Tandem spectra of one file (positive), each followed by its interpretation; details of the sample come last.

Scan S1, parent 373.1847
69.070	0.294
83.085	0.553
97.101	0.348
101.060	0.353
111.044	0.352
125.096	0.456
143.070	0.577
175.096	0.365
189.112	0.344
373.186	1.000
Ion formula probably C18H29O8+. A better scan would help confirm this. Eluted at 4.1 min.

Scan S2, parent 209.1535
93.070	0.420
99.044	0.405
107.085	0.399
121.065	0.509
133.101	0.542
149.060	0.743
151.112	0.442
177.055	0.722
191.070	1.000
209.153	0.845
Peaks explained: 133.101 C10H13+, 121.065 C8H9O+. Composition C13H21O2+; not identified further. Eluted at 4.1 min.

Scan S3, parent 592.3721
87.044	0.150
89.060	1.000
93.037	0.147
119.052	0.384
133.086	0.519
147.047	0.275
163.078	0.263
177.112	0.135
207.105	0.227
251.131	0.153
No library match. Formula: undetermined. By mass alone: 133.086 C6H13O3+, 89.060 C4H9O2+, 87.044 C4H7O2+. Often a marker: 133.086 (polyethylene glycol unit), 89.060 (polyethylene glycol unit); isomers are possible. Eluted at 4.1 min.

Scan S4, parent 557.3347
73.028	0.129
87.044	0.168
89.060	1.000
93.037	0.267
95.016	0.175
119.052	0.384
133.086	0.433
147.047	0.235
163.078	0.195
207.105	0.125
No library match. Tentative formulas, best first: C26H53O10S+ (score 0.12, explains 97%). By mass alone: 133.086 C6H13O3+, 89.060 C4H9O2+, 87.044 C4H7O2+. Often a marker: 133.086 (polyethylene glycol unit), 89.060 (polyethylene glycol unit); isomers are possible. Eluted at 4.1 min.

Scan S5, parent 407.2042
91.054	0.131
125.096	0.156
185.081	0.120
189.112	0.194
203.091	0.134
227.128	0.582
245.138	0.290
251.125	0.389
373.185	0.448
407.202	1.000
C20H32NaO7+; most likely C20H32O7 as [M+Na]+. No structure assigned. A better scan would help confirm this. Eluted at 4.1 min.

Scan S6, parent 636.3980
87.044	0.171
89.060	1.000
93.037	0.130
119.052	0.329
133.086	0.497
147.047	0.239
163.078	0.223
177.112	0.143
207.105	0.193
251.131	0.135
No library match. Formula: undetermined. By mass alone: 133.086 C6H13O3+, 89.060 C4H9O2+, 87.044 C4H7O2+. Often a marker: 133.086 (polyethylene glycol unit), 89.060 (polyethylene glycol unit); isomers are possible. Eluted at 4.1 min.

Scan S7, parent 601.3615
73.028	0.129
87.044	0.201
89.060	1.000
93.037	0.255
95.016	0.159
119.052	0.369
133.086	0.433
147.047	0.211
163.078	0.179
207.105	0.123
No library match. Tentative formulas, best first: C28H57O11S+ (score 0.13, explains 94%). By mass alone: 133.086 C6H13O3+, 89.060 C4H9O2+, 87.044 C4H7O2+. Often a marker: 133.086 (polyethylene glycol unit), 89.060 (polyethylene glycol unit); isomers are possible. Eluted at 4.1 min.

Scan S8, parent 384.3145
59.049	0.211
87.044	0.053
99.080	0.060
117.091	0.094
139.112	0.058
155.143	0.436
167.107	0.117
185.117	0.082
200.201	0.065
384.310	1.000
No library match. Formula: undetermined. By mass alone: 155.143 C10H19O+, 117.091 C6H13O2+, 59.049 C3H7O+. Eluted at 4.2 min.

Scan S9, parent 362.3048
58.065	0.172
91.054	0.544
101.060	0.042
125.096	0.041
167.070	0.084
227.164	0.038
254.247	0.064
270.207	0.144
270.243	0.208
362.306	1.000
Peaks explained: 270.243 C16H32NO2+, 91.054 C7H7+, 58.065 C3H8N+. C23H40NO2+; most likely C23H40NO2 as [M]+. No structure assigned. Class: Benzene and substituted derivatives. Eluted at 4.2 min.
Possible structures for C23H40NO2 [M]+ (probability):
- 0.11 C[N+](C)(CCCCCCCCCCCCCC(=O)O)Cc1ccccc1
- 0.89 none of these

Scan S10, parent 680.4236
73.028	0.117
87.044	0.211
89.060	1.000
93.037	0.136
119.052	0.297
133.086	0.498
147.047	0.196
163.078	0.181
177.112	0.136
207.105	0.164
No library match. Formula: undetermined. By mass alone: 133.086 C6H13O3+, 89.060 C4H9O2+, 87.044 C4H7O2+. Often a marker: 133.086 (polyethylene glycol unit), 89.060 (polyethylene glycol unit); isomers are possible. Eluted at 4.2 min.

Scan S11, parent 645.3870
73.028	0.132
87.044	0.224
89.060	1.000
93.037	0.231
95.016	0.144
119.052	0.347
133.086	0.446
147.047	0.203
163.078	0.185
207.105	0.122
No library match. Formula: undetermined. By mass alone: 133.086 C6H13O3+, 89.060 C4H9O2+, 87.044 C4H7O2+. Often a marker: 133.086 (polyethylene glycol unit), 89.060 (polyethylene glycol unit); isomers are possible. Eluted at 4.2 min.

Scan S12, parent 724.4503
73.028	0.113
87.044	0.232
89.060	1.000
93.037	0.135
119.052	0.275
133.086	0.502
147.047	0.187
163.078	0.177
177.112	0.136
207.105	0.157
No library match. Formula: undetermined. By mass alone: 133.086 C6H13O3+, 89.060 C4H9O2+, 87.044 C4H7O2+. Often a marker: 133.086 (polyethylene glycol unit), 89.060 (polyethylene glycol unit); isomers are possible. Eluted at 4.2 min.

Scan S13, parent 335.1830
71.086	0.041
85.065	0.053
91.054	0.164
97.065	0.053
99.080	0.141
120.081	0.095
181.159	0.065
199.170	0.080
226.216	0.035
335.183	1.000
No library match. Formula: undetermined. By mass alone: 120.081 C8H10N+, 99.080 C6H11O+, 91.054 C7H7+. Often a marker: 120.081 (phenylalanine immonium), 91.054 (benzyl or tropylium); isomers are possible. Eluted at 4.3 min.

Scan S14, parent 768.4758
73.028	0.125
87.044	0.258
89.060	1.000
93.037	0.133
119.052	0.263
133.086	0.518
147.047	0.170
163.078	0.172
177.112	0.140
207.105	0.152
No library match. Formula: undetermined. By mass alone: 133.086 C6H13O3+, 89.060 C4H9O2+, 87.044 C4H7O2+. Often a marker: 133.086 (polyethylene glycol unit), 89.060 (polyethylene glycol unit); isomers are possible. Eluted at 4.3 min.

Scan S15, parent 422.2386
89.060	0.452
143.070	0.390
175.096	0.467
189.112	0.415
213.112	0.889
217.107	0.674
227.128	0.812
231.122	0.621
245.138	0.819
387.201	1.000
Ion formula probably C19H36NO9+. Eluted at 4.3 min.

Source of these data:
Source given for the study: built environment
Instrument: Q Exactive
Material: plastic surface swab
Method: C18 positive ESI Q Exactive Plus
Extract: 50% ethanol
Surface location: water_fountain
Setting: research building
Dataset: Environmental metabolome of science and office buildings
